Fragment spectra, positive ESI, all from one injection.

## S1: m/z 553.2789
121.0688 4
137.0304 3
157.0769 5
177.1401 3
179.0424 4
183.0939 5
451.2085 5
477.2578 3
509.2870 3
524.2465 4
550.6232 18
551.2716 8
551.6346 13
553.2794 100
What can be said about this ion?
Ion formula probably C30H42NaO8+. This scan alone may not settle the call. Observed at 250 s.

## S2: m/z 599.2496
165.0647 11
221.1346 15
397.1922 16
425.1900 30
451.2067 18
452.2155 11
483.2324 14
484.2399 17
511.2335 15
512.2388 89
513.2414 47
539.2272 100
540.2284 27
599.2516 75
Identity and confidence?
Neutral losses: C2H4O2 to 539.2272. Observed at 244 s.

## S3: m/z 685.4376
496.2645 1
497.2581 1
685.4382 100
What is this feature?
[M+Na]+ of C42H63O4P; a weak lead is Tris(2,4-di-tert-butylphenyl)phosphate, CC(C)(C)c1ccc(OP(=O)(Oc2ccc(C(C)(C)C)cc2C(C)(C)C)Oc2ccc(C(C)(C)C)cc2C(C)(C)C)c(C(C)(C)C)c1 or something close to it. This ion alone may not settle the call. Observed at 398 s.

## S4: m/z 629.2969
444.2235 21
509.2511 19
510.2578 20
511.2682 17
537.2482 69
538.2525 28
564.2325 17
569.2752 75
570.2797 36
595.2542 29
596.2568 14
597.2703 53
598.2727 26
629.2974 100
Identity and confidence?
Neutral losses: CH4O to 597.2703, C2H4O2 to 569.2752. Observed at 249 s.

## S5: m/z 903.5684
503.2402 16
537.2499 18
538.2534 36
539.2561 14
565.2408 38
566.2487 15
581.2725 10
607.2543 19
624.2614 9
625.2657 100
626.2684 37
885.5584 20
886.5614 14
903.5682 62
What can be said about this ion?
[M+H]+ of C55H74N4O7; a weak lead is C=Cc1c(C)c2cc3nc(c4c5nc(cc6[nH]c(cc1[nH]2)c(C)c6CC)C(C)=C5C(=O)OC4(O)C(=O)OC)C(CCC(=O)OCC=C(C)CCCC(C)CCCC(C)CCCC(C)C)C3C or something close to it. This scan alone may not settle the call. Observed at 302 s.
Ranked candidates for C55H74N4O7 [M+H]+: C=Cc1c(C)c2cc3nc(c4c5nc(cc6[nH]c(cc1[nH]2)c(C)c6CC)C(C)=C5C(=O)OC4(O)C(=O)OC)C(CCC(=O)OCC=C(C)CCCC(C)CCCC(C)CCCC(C)C)C3C, p=0.55; something else, p=0.45

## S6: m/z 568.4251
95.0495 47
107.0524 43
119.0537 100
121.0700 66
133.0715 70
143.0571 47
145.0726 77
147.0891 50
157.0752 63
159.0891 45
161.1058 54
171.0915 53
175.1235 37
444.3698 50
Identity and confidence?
By mass alone: 171.0915 C11H11N2+, 95.0495 C6H7O+. Observed at 387 s.

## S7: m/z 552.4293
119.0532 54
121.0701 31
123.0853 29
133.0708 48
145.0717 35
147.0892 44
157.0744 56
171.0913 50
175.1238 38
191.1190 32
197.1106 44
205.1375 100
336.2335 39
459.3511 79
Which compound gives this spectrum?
By mass alone: 171.0913 C11H11N2+. Observed at 423 s.

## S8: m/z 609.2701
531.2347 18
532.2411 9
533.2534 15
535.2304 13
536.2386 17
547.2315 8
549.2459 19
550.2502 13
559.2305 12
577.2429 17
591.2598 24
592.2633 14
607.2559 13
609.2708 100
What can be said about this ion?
Ion formula probably C34H41O10+. Observed at 237 s.

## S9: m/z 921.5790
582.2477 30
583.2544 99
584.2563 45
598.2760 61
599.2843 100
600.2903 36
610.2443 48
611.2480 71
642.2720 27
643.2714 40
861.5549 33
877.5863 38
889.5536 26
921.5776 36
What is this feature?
Neutral losses: CO2 to 877.5863, C2H4O2 to 861.5549. Observed at 502 s.

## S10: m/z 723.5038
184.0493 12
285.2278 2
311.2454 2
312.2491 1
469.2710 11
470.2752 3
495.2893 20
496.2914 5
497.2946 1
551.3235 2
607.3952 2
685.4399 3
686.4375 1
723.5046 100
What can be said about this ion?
Ion formula probably C39H72NaO10+. This scan alone may not settle the call. Observed at 305 s.

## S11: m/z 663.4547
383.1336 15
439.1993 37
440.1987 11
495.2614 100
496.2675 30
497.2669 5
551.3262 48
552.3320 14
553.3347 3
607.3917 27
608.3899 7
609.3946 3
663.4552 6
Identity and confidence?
Ion formula C42H64O4P+; adduct and structure open. This scan alone may not settle the call. Observed at 470 s.

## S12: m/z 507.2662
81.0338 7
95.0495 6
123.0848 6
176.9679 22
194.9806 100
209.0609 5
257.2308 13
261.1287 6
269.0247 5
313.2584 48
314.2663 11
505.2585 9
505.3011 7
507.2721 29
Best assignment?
By mass alone: 95.0495 C6H7O+, 81.0338 C5H5O+. Observed at 320 s.

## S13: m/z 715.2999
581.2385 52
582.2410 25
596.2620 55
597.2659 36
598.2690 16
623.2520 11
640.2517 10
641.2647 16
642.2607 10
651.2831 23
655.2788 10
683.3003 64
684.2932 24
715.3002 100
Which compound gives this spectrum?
Neutral losses: C2H4O2 to 655.2788, CH2O2 + H2O to 651.2831. Observed at 234 s.

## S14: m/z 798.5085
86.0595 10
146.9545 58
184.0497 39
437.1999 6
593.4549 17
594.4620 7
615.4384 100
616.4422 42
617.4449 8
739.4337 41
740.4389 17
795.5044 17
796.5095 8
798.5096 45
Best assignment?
Neutral losses: C3H9N to 739.4337. By mass alone: 86.0595 C4H8NO+. Observed at 266 s.

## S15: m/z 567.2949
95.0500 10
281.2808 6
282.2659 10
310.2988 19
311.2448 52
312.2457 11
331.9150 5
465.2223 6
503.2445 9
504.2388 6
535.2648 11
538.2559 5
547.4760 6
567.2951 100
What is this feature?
Ion formula probably C31H44NaO8+. This scan alone may not settle the call. Observed at 279 s.

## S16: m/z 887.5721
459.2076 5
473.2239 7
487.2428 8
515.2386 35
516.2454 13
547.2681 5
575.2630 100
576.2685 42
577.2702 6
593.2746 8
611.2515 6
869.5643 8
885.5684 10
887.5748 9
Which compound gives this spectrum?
Ion formula probably C55H75N4O6+. This spectrum alone may not be enough to confirm it. Observed at 459 s.

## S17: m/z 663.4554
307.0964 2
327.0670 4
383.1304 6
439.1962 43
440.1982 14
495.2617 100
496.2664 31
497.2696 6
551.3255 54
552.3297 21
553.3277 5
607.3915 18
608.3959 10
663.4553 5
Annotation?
Ion formula C42H64O4P+; adduct and structure open. This scan alone may not settle the call. Observed at 431 s.

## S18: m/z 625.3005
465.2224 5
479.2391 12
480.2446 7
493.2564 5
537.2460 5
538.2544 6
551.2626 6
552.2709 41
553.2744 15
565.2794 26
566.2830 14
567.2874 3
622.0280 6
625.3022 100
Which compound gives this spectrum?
Ion formula probably C36H41N4O6+. This scan alone may not settle the call. Observed at 233 s.

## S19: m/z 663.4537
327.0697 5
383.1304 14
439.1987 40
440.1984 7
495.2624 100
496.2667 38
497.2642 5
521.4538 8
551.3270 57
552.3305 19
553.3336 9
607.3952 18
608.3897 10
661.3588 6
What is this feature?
Ion formula C42H64O4P+; adduct and structure open. This scan alone may not settle the call. Observed at 361 s.

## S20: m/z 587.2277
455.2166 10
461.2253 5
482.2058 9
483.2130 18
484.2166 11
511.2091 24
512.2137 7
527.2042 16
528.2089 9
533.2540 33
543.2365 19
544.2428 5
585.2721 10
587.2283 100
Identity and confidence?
Neutral losses: CO2 to 543.2365, C2H4O2 to 527.2042. Observed at 241 s.

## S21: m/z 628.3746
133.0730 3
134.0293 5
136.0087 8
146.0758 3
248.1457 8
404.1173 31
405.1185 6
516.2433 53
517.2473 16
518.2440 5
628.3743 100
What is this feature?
Ion formula C38H50N3O5+; adduct and structure open. This scan alone may not settle the call. Observed at 435 s.

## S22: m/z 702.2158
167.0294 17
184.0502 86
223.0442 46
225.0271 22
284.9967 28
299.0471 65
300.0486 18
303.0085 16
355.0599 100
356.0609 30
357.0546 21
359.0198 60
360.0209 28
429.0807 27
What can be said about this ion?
Candidate ion formulas, none certain: C32H36N3O15+ 0.32. Observed at 273 s.

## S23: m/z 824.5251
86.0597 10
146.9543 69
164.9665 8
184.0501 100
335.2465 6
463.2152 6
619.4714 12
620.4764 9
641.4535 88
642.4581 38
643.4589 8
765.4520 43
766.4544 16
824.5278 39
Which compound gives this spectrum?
Neutral losses: C3H9N to 765.4520. By mass alone: 86.0597 C4H8NO+. Observed at 273 s.

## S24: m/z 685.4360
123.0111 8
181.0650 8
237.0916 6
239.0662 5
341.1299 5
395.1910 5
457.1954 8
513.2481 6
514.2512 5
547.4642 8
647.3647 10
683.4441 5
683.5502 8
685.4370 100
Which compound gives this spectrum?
Ion formula C42H63NaO4P+; adduct and structure open. This ion alone may not settle the call. Observed at 336 s.

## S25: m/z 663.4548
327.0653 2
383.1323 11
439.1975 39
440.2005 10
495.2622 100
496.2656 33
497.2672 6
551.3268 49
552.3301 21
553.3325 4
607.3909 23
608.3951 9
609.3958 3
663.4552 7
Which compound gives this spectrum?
Ion formula C42H64O4P+; adduct and structure open. This scan alone may not settle the call. Observed at 399 s.

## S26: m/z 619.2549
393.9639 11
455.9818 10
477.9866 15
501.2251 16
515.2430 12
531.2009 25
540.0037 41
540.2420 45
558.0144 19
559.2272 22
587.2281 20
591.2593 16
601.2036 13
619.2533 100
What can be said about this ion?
Neutral losses: CO to 591.2593, CH4O to 587.2281. Observed at 241 s.

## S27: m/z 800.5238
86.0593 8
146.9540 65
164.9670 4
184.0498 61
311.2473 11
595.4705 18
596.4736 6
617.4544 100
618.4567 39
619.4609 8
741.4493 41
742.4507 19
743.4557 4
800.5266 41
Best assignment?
Ion formula probably C44H76NNaO8P+. Observed at 299 s.

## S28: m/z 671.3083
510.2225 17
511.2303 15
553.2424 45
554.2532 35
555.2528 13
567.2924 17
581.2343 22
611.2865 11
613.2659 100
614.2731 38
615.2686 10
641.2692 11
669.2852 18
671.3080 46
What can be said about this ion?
Ion formula probably C37H43N4O8+. This scan alone may not settle the call. Observed at 239 s.

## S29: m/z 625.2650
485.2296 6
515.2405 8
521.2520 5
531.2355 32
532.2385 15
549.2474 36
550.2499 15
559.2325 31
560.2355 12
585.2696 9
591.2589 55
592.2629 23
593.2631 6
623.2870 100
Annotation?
Ion formula probably C35H37N4O7+. This scan alone may not settle the call. Observed at 237 s.

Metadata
Source: Pseudo-nitzschia multistriata
Mass spectrometer: impact HD
Material: cells (endometabolome)
Study: Pseudo-nitzschia multistriata
